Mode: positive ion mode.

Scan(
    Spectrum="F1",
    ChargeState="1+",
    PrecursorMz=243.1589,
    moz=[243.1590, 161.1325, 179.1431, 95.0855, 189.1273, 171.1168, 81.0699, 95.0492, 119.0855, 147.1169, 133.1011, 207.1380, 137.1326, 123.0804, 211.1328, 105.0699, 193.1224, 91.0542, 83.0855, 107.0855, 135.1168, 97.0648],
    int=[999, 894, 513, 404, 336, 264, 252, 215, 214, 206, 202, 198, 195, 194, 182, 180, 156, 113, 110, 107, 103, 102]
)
Ion C13H23O4+, likely [M+H]+ of C13H22O4; structure open. Likely class: Fatty Acyls. Estimated probability 0.95. Eluted at 604 s.
Annotated peaks: 81.0699 C6H9+ (loss of C7H14O4); 83.0855 C6H11+ (loss of C7H12O4); 91.0542 C7H7+ (loss of C6H16O4); 95.0492 C6H7O+ (loss of C7H16O3); 95.0855 C7H11+ (loss of C6H12O4); 97.0648 C6H9O+ (loss of C7H14O3); 105.0699 C8H9+ (loss of C5H14O4); 107.0855 C8H11+ (loss of C5H12O4); 119.0855 C9H11+ (loss of C4H12O4); 123.0804 C8H11O+ (loss of C5H12O3); 133.1011 C10H13+ (loss of C3H10O4); 135.1168 C10H15+ (loss of C3H8O4); 137.1326 C10H17+ (loss of C3H6O4); 147.1169 C11H15+ (loss of C2H8O4); 161.1325 C12H17+ (loss of CH6O4); 171.1168 C13H15+ (loss of H8O4); 179.1431 C12H19O+ (loss of CH2O2 + H2O); 189.1273 C13H17O+ (loss of 3 H2O); 193.1224 C12H17O2+ (loss of CH6O2); 207.1380 C13H19O2+ (loss of 2 H2O); 211.1328 C12H19O3+ (loss of CH4O); 243.1590 C13H23O4+ (precursor)

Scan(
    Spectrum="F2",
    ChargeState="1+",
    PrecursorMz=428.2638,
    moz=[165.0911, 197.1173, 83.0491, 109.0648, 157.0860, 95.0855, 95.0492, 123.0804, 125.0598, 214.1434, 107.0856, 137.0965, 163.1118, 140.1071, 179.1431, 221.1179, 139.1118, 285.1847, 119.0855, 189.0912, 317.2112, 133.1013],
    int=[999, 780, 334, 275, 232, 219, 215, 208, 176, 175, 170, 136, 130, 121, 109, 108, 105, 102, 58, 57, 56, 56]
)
Ion C22H38NO7+, likely [M+H]+ of C22H37NO7; structure open. Estimated probability 0.89. Eluted at 626 s.
Annotated peaks: 83.0491 C5H7O+; 95.0492 C6H7O+; 95.0855 C7H11+; 107.0856 C8H11+; 109.0648 C7H9O+; 119.0855 C9H11+; 123.0804 C8H11O+; 125.0598 C7H9O2+; 133.1013 C10H13+; 137.0965 C9H13O+; 139.1118 C9H15O+; 140.1071 C8H14NO+; 157.0860 C8H13O3+; 163.1118 C11H15O+; 165.0911 C10H13O2+; 179.1431 C12H19O+; 189.0912 C12H13O2+; 197.1173 C11H17O3+; 214.1434 C11H20NO3+; 221.1179 C13H17O3+; 285.1847 C19H25O2+ (loss of C3H13NO5); 317.2112 C20H29O3+ (loss of C2H9NO4)

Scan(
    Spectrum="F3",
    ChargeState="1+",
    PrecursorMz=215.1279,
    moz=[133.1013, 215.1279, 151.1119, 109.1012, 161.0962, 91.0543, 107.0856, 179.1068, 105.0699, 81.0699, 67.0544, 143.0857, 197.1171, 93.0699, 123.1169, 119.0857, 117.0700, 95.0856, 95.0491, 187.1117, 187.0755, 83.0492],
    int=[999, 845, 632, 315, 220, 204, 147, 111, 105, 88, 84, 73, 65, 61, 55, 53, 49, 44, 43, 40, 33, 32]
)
A weak lead: FA 11:2;O2, C11H18O4, [M+H]+. Estimated probability 0.61. Eluted at 502 s.
Annotated peaks: 67.0544 C5H7+ (loss of C6H12O4); 81.0699 C6H9+ (loss of C5H10O4); 91.0543 C7H7+ (loss of C4H12O4); 93.0699 C7H9+ (loss of C4H10O4); 95.0491 C6H7O+ (loss of C5H12O3); 95.0856 C7H11+ (loss of C4H8O4); 105.0699 C8H9+ (loss of C3H10O4); 107.0856 C8H11+ (loss of C3H8O4); 109.1012 C8H13+ (loss of C3H6O4); 117.0700 C9H9+ (loss of C2H10O4); 119.0857 C9H11+ (loss of C2H8O4); 123.1169 C9H15+ (loss of C2H4O4); 133.1013 C10H13+ (loss of CH6O4); 143.0857 C11H11+ (loss of H8O4); 151.1119 C10H15O+ (loss of CH2O2 + H2O); 161.0962 C11H13O+ (loss of 3 H2O); 179.1068 C11H15O2+ (loss of 2 H2O); 197.1171 C11H17O3+ (loss of H2O); 215.1279 C11H19O4+ (precursor)

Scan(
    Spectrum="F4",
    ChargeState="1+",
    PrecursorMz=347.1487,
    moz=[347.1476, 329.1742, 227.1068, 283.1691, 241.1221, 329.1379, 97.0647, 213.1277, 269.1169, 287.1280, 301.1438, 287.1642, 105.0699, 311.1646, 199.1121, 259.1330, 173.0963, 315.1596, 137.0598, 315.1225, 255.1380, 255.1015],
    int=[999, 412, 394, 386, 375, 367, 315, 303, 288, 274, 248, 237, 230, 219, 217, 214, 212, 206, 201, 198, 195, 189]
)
Ion formula C19H23O6+; adduct and structure open. Estimated probability 1.00. Eluted at 581 s.
Annotated peaks: 97.0647 C6H9O+; 105.0699 C8H9+; 137.0598 C8H9O2+; 173.0963 C12H13O+ (loss of C7H10O5); 199.1121 C14H15O+ (loss of C5H8O5); 213.1277 C15H17O+ (loss of C4H6O5); 227.1068 C15H15O2+ (loss of C4H8O4); 241.1221 C16H17O2+ (loss of C3H6O4); 255.1015 C16H15O3+ (loss of C3H8O3); 255.1380 C17H19O2+ (loss of C2H4O4); 259.1330 C16H19O3+ (loss of C3H4O3); 269.1169 C17H17O3+ (loss of C2H6O3); 287.1280 C17H19O4+ (loss of C2H4O2); 301.1438 C18H21O4+ (loss of CH2O2); 315.1225 C18H19O5+ (loss of CH4O); 329.1379 C19H21O5+ (loss of H2O); 347.1476 C19H23O6+ (precursor)

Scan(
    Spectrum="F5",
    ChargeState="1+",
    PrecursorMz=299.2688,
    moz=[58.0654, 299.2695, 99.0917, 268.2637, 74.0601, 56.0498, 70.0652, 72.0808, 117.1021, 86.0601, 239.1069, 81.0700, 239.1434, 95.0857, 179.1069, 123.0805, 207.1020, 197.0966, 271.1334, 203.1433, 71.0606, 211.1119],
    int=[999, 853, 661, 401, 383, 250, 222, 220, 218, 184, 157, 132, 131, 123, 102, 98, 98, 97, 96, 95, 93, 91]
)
Ion formula C17H35N2O2+; adduct and structure open. A better scan would help confirm this. Estimated probability 0.93. Eluted at 626 s.
Annotated peaks: 56.0498 C3H6N+; 58.0654 C3H8N+; 70.0652 C4H8N+; 71.0606 C3H7N2+; 72.0808 C4H10N+; 74.0601 C3H8NO+; 81.0700 C6H9+; 86.0601 C4H8NO+; 95.0857 C7H11+; 99.0917 C5H11N2+; 117.1021 C5H13N2O+ (loss of C12H22O); 123.0805 C8H11O+ (loss of C9H24N2O); 299.2695 C17H35N2O2+ (precursor)

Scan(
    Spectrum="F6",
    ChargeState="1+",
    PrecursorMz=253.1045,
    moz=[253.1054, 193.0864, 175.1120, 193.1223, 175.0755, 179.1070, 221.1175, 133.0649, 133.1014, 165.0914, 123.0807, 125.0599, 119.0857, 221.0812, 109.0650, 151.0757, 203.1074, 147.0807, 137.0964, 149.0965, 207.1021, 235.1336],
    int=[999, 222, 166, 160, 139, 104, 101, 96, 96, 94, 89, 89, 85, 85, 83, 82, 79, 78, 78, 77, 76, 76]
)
Ion C11H18NaO5+, likely [M+Na]+ of C11H18O5; structure open. Estimated probability 0.85. Eluted at 535 s.
Annotated peaks: 109.0650 C7H9O+ (loss of C4H9NaO4); 119.0857 C9H11+ (loss of C2H7NaO5); 123.0807 C8H11O+ (loss of C3H7NaO4); 125.0599 C7H9O2+ (loss of C4H9NaO3); 133.0649 C9H9O+ (loss of C2H9NaO4); 133.1014 C10H13+ (loss of CH5NaO5); 137.0964 C9H13O+ (loss of C2H5NaO4); 147.0807 C10H11O+ (loss of CH7NaO4); 149.0965 C10H13O+ (loss of CH5NaO4); 151.0757 C9H11O2+ (loss of C2H7NaO3); 165.0914 C10H13O2+ (loss of CH5NaO3); 175.0755 C11H11O2+ (loss of H7NaO3); 179.1070 C11H15O2+ (loss of H3NaO3); 193.0864 C11H13O3+ (loss of H5NaO2); 253.1054 C11H18NaO5+ (precursor)

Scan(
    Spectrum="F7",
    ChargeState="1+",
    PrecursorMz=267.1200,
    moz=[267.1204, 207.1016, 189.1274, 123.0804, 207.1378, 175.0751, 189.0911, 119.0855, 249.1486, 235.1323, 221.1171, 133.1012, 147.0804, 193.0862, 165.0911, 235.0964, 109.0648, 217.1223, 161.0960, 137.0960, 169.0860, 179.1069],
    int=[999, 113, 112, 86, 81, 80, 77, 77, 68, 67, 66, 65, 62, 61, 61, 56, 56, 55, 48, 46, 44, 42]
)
Ion formula probably C12H20NaO5+. Estimated probability 0.67. Eluted at 590 s.
Annotated peaks: 109.0648 C7H9O+ (loss of C5H11NaO4); 119.0855 C9H11+ (loss of C3H9NaO5); 123.0804 C8H11O+ (loss of C4H9NaO4); 133.1012 C10H13+ (loss of C2H7NaO5); 137.0960 C9H13O+ (loss of C3H7NaO4); 147.0804 C10H11O+ (loss of C2H9NaO4); 161.0960 C11H13O+ (loss of CH7NaO4); 165.0911 C10H13O2+ (loss of C2H7NaO3); 169.0860 C9H13O3+ (loss of C3H7NaO2); 175.0751 C11H11O2+ (loss of CH9NaO3); 179.1069 C11H15O2+ (loss of CH5NaO3); 189.0911 C12H13O2+ (loss of H7NaO3); 193.0862 C11H13O3+ (loss of CH7NaO2); 207.1016 C12H15O3+ (loss of H5NaO2); 267.1204 C12H20NaO5+ (precursor)

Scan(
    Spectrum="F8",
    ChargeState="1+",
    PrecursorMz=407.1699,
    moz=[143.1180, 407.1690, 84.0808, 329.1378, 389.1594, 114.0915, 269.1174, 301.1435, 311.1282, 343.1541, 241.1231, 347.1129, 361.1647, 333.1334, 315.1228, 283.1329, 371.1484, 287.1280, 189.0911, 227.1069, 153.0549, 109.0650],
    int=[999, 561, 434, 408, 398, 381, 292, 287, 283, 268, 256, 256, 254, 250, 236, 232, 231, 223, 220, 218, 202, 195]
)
Mass differences fit H2O to 389.1594, 2 H2O to 371.1484, CH2O2 to 361.1647, CH2O2 + H2O to 343.1541. Small ions: 153.0549 C8H9O3+, 143.1180 C7H15N2O+, 114.0915 C6H12NO+, 109.0650 C7H9O+, 84.0808 C5H10N+. Eluted at 521 s.

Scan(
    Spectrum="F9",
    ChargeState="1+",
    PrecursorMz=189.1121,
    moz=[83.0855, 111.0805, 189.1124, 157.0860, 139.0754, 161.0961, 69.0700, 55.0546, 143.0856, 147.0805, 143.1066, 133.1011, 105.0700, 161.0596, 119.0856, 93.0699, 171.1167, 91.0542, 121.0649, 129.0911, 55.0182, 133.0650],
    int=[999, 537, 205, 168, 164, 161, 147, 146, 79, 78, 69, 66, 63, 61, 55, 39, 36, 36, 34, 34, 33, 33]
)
[M+H]+ of C9H16O4; a weak lead is Azelaic acid, O=C(O)CCCCCCCC(=O)O or something close to it. Estimated probability 0.54. Eluted at 516 s.
Candidates for C9H16O4 [M+H]+, with the chance of each: Suberic acid monomethyl ester, COC(=O)CCCCCCC(=O)O 0.08; Azelaic acid, O=C(O)CCCCCCCC(=O)O 0.04; other 0.88
Annotated peaks: 55.0546 C4H7+ (loss of C5H10O4); 69.0700 C5H9+ (loss of C4H8O4); 83.0855 C6H11+ (loss of C3H6O4); 105.0700 C8H9+ (loss of CH8O4); 111.0805 C7H11O+ (loss of C2H6O3); 139.0754 C8H11O2+ (loss of CH6O2); 143.1066 C8H15O2+ (loss of CH2O2); 157.0860 C8H13O3+ (loss of CH4O); 189.1124 C9H17O4+ (precursor)

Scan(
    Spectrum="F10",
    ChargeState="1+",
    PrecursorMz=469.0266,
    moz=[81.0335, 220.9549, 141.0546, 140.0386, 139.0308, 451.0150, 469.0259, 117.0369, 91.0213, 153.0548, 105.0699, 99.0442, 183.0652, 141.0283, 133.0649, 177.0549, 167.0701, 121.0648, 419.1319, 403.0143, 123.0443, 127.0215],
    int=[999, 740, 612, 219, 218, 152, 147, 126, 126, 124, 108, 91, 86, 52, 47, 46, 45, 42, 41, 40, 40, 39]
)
Small ions: 153.0548 C8H9O3+, 141.0546 C7H9O3+, 105.0699 C8H9+, 99.0442 C5H7O2+, 81.0335 C5H5O+. Eluted at 494 s.

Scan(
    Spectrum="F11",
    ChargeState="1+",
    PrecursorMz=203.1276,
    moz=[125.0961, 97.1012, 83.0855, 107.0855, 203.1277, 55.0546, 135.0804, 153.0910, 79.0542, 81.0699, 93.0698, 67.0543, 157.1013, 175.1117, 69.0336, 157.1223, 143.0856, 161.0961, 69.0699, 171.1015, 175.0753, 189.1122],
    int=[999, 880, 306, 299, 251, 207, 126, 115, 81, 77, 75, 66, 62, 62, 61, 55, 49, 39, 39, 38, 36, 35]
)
[M+H]+ of C10H18O4; a weak lead is COC(=O)CCCCCCCC(=O)O or something close to it. Estimated probability 0.51. Eluted at 574 s.
Candidates for C10H18O4 [M+H]+, with the chance of each: COC(=O)CCCCCCCC(=O)O 0.38; Sebacic acid, O=C(O)CCCCCCCCC(=O)O 0.09; other 0.53
Annotated peaks: 55.0546 C4H7+ (loss of C6H12O4); 67.0543 C5H7+ (loss of C5H12O4); 69.0336 C4H5O+ (loss of C6H14O3); 79.0542 C6H7+ (loss of C4H12O4); 81.0699 C6H9+ (loss of C4H10O4); 83.0855 C6H11+ (loss of C4H8O4); 93.0698 C7H9+ (loss of C3H10O4); 97.1012 C7H13+ (loss of C3H6O4); 107.0855 C8H11+ (loss of C2H8O4); 125.0961 C8H13O+ (loss of C2H6O3); 135.0804 C9H11O+ (loss of CH8O3); 153.0910 C9H13O2+ (loss of CH6O2); 157.1223 C9H17O2+ (loss of CH2O2); 203.1277 C10H19O4+ (precursor)

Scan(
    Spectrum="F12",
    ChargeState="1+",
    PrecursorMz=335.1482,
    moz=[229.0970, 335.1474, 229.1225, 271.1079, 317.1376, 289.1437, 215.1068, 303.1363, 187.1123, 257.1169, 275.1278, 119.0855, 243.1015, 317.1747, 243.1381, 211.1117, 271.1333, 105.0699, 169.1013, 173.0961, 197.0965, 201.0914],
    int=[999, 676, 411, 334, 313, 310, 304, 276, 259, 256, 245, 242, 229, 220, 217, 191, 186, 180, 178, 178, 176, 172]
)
Ion formula probably C18H23O6+. Estimated probability 0.84. Eluted at 552 s.
Annotated peaks: 105.0699 C8H9+; 119.0855 C9H11+; 169.1013 C13H13+ (loss of C5H10O6); 173.0961 C12H13O+ (loss of C6H10O5); 187.1123 C13H15O+ (loss of C5H8O5); 197.0965 C14H13O+ (loss of C4H10O5); 201.0914 C13H13O2+ (loss of C5H10O4); 211.1117 C15H15O+ (loss of C3H8O5); 215.1068 C14H15O2+ (loss of C4H8O4); 229.1225 C15H17O2+ (loss of C3H6O4); 243.1015 C15H15O3+ (loss of C3H8O3); 243.1381 C16H19O2+ (loss of C2H4O4); 257.1169 C16H17O3+ (loss of C2H6O3); 271.1333 C17H19O3+ (loss of CH2O2 + H2O); 275.1278 C16H19O4+ (loss of C2H4O2); 289.1437 C17H21O4+ (loss of CH2O2); 317.1376 C18H21O5+ (loss of H2O); 335.1474 C18H23O6+ (precursor)

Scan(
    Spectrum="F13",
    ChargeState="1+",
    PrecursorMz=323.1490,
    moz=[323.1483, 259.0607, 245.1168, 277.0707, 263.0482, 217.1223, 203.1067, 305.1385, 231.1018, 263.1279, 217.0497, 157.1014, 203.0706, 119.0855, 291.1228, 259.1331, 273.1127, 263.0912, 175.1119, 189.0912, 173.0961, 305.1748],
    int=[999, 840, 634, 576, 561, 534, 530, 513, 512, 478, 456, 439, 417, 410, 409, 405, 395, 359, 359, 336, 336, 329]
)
Ion C17H23O6+, likely [M+H]+ of C17H22O6; structure open. Estimated probability 0.84. Eluted at 526 s.
Annotated peaks: 119.0855 C9H11+; 157.1014 C12H13+ (loss of C5H10O6); 173.0961 C12H13O+ (loss of C5H10O5); 175.1119 C12H15O+ (loss of C5H8O5); 189.0912 C12H13O2+ (loss of C5H10O4); 203.0706 C12H11O3+ (loss of C5H12O3); 203.1067 C13H15O2+ (loss of C4H8O4); 217.1223 C14H17O2+ (loss of C3H6O4); 231.1018 C14H15O3+ (loss of C3H8O3); 245.1168 C15H17O3+ (loss of C2H6O3); 259.1331 C16H19O3+ (loss of CH2O2 + H2O); 263.0912 C14H15O5+ (loss of C3H8O); 263.1279 C15H19O4+ (loss of C2H4O2); 273.1127 C16H17O4+ (loss of CH6O2); 291.1228 C16H19O5+ (loss of CH4O); 305.1385 C17H21O5+ (loss of H2O); 323.1483 C17H23O6+ (precursor)

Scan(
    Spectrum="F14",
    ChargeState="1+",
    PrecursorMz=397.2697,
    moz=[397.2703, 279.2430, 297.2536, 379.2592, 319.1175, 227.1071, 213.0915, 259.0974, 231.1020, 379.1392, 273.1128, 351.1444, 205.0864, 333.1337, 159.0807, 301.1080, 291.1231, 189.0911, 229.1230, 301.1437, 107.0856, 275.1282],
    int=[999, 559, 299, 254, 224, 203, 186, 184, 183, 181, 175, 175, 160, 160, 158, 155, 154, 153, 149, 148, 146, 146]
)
Mass differences fit H2O to 379.2592. Tentative formulas, best first: C21H37N2O5+, score 0.59. Top candidate: [M+H]+ of C21H36N2O5. If C21H37N2O5+: assigned ions: 379.2592 C21H35N2O4+, 297.2536 C17H33N2O2+, 279.2430 C17H31N2O+, 213.0915 C14H13O2+, 205.0864 C12H13O3+, 189.0911 C12H13O2+, 159.0807 C11H11O+, 107.0856 C8H11+. Eluted at 472 s.

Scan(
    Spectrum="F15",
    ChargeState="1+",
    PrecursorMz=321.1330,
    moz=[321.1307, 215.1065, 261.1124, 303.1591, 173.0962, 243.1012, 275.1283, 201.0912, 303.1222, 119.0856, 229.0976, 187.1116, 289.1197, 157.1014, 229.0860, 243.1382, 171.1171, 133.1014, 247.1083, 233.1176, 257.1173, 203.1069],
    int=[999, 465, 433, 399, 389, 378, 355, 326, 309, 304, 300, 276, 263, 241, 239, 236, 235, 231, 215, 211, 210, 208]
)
Mass differences fit H2O to 303.1222, CH2O2 to 275.1283, C2H4O2 to 261.1124, CH2O2 + H2O to 257.1173. Small ions: 171.1171 C13H15+, 157.1014 C12H13+, 133.1014 C10H13+, 119.0856 C9H11+. Eluted at 489 s.

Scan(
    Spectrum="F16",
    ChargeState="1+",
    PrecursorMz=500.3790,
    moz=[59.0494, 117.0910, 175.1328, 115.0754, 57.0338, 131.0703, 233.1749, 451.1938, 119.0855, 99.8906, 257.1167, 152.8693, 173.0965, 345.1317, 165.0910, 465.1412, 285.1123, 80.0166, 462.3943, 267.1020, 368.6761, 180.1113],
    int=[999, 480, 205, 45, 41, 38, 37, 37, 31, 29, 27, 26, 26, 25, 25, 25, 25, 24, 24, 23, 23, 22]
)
[M+NH4]+ of C24H50O9, probably PPG (8), CC(O)COC(C)COC(C)COC(C)COC(C)COC(C)COC(C)COC(C)CO. Likely class: Organooxygen compounds. Estimated probability 0.70. Eluted at 581 s.
Candidates for C24H50O9 [M+NH4]+, with the chance of each: PPG (8), CC(O)COC(C)COC(C)COC(C)COC(C)COC(C)COC(C)COC(C)CO 0.70; CC(O)COC(C)COC(C)COC(C)COCC(C)OCC(C)OCC(C)OCC(C)O 0.06; other 0.24
Annotated peaks: 57.0338 C3H5O+; 59.0494 C3H7O+; 115.0754 C6H11O2+; 117.0910 C6H13O2+; 175.1328 C9H19O3+

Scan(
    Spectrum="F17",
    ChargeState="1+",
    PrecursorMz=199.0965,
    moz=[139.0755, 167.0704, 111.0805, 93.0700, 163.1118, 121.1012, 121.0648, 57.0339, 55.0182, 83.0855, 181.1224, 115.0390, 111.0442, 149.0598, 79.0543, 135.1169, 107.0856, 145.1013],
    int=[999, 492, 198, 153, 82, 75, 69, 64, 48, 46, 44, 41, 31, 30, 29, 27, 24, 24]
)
Ion C10H15O4+, likely [M+H]+ of C10H14O4; structure open. Estimated probability 0.89. Eluted at 532 s.
Annotated peaks: 55.0182 C3H3O+ (loss of C7H12O3); 57.0339 C3H5O+ (loss of C7H10O3); 83.0855 C6H11+ (loss of C4H4O4); 93.0700 C7H9+ (loss of C3H6O4); 111.0805 C7H11O+ (loss of C3H4O3); 115.0390 C5H7O3+ (loss of C5H8O); 121.0648 C8H9O+ (loss of C2H6O3); 121.1012 C9H13+ (loss of CH2O4); 139.0755 C8H11O2+ (loss of C2H4O2); 167.0704 C9H11O3+ (loss of CH4O)

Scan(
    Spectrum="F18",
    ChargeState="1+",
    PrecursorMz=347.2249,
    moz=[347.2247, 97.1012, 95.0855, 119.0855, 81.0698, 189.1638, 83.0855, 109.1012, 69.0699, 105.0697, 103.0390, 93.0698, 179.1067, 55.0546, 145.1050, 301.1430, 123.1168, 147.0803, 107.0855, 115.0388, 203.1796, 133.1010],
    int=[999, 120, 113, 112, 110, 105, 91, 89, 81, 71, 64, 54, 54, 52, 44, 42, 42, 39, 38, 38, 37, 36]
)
Tentative formulas, best first: C18H35O4S+, score 0.51. Top candidate: [M+H]+ of C18H34O4S. If C18H35O4S+: fragment formulas: 203.1796 C15H23+, 189.1638 C14H21+, 179.1067 C11H15O2+, 147.0803 C10H11O+, 145.1050 C8H17S+, 133.1010 C10H13+, 123.1168 C9H15+, 119.0855 C9H11+, 115.0388 C5H7O3+, 109.1012 C8H13+, 107.0855 C8H11+, 105.0697 C8H9+, 103.0390 C4H7O3+, 97.1012 C7H13+, 95.0855 C7H11+, 93.0698 C7H9+, 83.0855 C6H11+, 81.0698 C6H9+, 69.0699 C5H9+, 55.0546 C4H7+. Eluted at 488 s.

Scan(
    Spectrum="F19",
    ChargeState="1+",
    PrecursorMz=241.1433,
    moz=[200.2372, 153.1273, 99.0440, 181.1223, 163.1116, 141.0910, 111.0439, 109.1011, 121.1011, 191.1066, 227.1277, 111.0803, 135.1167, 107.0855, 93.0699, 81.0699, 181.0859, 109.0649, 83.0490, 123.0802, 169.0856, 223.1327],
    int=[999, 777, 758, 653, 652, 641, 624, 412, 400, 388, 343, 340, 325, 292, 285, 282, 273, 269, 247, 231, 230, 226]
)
Ion formula C13H21O4+; adduct and structure open. Estimated probability 0.99. Eluted at 594 s.
Annotated peaks: 81.0699 C6H9+ (loss of C7H12O4); 83.0490 C5H7O+ (loss of C8H14O3); 93.0699 C7H9+ (loss of C6H12O4); 99.0440 C5H7O2+ (loss of C8H14O2); 107.0855 C8H11+ (loss of C5H10O4); 109.0649 C7H9O+ (loss of C6H12O3); 109.1011 C8H13+ (loss of C5H8O4); 111.0439 C6H7O2+ (loss of C7H14O2); 111.0803 C7H11O+ (loss of C6H10O3); 121.1011 C9H13+ (loss of C4H8O4); 123.0802 C8H11O+ (loss of C5H10O3); 135.1167 C10H15+ (loss of C3H6O4); 141.0910 C8H13O2+ (loss of C5H8O2); 153.1273 C10H17O+ (loss of C3H4O3); 163.1116 C11H15O+ (loss of C2H6O3); 169.0856 C9H13O3+ (loss of C4H8O); 181.0859 C10H13O3+ (loss of C3H8O); 181.1223 C11H17O2+ (loss of C2H4O2); 191.1066 C12H15O2+ (loss of CH6O2); 223.1327 C13H19O3+ (loss of H2O); 227.1277 C12H19O4+ (loss of CH2)

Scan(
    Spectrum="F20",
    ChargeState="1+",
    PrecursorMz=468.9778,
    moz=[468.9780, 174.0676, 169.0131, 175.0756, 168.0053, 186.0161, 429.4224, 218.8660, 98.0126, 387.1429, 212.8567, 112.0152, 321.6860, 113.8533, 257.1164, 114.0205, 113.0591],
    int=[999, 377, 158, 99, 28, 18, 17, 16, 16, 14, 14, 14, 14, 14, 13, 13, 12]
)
Tentative formulas, best first: C15H11NaO14P+, score 0.20. Eluted at 614 s.

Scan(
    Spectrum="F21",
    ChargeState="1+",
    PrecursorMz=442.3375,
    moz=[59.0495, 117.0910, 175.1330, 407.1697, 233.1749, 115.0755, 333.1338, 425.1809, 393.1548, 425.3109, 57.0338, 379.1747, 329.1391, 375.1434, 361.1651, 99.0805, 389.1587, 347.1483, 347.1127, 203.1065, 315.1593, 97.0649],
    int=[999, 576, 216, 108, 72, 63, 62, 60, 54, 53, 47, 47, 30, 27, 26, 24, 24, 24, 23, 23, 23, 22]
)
[M+NH4]+ of C21H44O8, probably PPG (7), CC(O)COC(C)COC(C)COC(C)COC(C)COC(C)COC(C)CO. Estimated probability 0.82. Eluted at 538 s.
Candidates for C21H44O8 [M+NH4]+, with the chance of each: PPG (7), CC(O)COC(C)COC(C)COC(C)COC(C)COC(C)COC(C)CO 0.82; CC(O)COCC(C)OCC(C)OCC(C)OCC(C)OCC(C)OCC(C)O 0.03; other 0.15
Annotated peaks: 57.0338 C3H5O+; 59.0495 C3H7O+; 115.0755 C6H11O2+; 117.0910 C6H13O2+; 175.1330 C9H19O3+; 233.1749 C12H25O4+; 425.3109 C21H45O8+ (loss of NH3)

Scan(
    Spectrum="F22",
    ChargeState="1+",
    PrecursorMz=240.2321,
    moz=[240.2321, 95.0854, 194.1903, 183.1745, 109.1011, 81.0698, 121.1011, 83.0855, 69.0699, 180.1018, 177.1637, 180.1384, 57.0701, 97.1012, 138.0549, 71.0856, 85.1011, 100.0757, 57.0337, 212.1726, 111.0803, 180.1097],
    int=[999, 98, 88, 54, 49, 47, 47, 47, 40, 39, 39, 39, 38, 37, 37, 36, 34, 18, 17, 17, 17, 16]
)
Ion formula probably C15H30NO+. Estimated probability 0.84. Eluted at 610 s.
Annotated peaks: 57.0337 C3H5O+ (loss of C12H25N); 57.0701 C4H9+ (loss of C11H21NO); 69.0699 C5H9+ (loss of C10H21NO); 71.0856 C5H11+ (loss of C10H19NO); 81.0698 C6H9+ (loss of C9H21NO); 83.0855 C6H11+ (loss of C9H19NO); 85.1011 C6H13+ (loss of C9H17NO); 95.0854 C7H11+ (loss of C8H19NO); 97.1012 C7H13+ (loss of C8H17NO); 100.0757 C5H10NO+ (loss of C10H20); 109.1011 C8H13+ (loss of C7H17NO); 111.0803 C7H11O+ (loss of C8H19N); 121.1011 C9H13+ (loss of C6H17NO); 177.1637 C13H21+ (loss of C2H9NO); 183.1745 C12H23O+ (loss of C3H7N); 194.1903 C13H24N+ (loss of C2H6O); 240.2321 C15H30NO+ (precursor)

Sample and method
Listed for the study as a whole: Synechococcus, environmental samples
Mass spectrometer: Q Exactive
Preparation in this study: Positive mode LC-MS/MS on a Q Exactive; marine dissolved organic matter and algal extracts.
Method: positive mode MS/MS, Q Exactive
Title: DOM Interlab-LCMS 2021 - lab22
Accession: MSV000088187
